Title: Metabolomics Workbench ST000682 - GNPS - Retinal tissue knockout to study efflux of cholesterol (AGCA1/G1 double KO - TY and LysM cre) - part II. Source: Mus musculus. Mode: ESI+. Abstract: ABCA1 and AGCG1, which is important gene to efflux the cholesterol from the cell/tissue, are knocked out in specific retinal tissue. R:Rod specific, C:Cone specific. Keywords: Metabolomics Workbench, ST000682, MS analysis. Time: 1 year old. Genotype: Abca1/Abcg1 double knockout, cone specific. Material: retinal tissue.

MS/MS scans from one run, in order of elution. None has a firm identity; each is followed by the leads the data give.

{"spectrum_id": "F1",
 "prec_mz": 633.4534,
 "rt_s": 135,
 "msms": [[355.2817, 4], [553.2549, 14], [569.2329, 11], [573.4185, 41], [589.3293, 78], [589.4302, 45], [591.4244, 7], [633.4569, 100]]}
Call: Ion formula probably C32H66NaO10+. Another ion of the same compound would help confirm this.

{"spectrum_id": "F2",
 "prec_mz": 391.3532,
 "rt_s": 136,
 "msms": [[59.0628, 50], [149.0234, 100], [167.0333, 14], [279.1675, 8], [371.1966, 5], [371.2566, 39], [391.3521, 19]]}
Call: Composition C21H47N2O4+; not identified further. Another ion of the same compound would help confirm this.

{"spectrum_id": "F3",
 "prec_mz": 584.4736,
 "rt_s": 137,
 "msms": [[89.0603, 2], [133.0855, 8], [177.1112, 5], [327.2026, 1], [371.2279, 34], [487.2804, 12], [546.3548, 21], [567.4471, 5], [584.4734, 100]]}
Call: Tentatively CCCCCCCCCCCCCCOCCOCCOCCOCCOCCOCCOCCOCCO or a related isomer (C30H62O9, [M+NH4]+). Class: Organooxygen compounds. Confidence 0.51.
Peak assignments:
  89.0603: C4H9O2+
  133.0855: C6H13O3+
  177.1112: C8H17O4+
  327.2026: C14H31O8+
  371.2279: C16H35O9+
  567.4471: C30H63O9+
  584.4734: precursor
Possible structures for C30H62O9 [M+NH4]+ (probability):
  CCCCCCCCCCCCCCOCCOCCOCCOCCOCCOCCOCCOCCO 0.42
  CCCCCCCCCCCCC(C)OCCOCCOCCOCCOCCOCCOCCOCCO (in silico) 0.05
  not listed 0.53
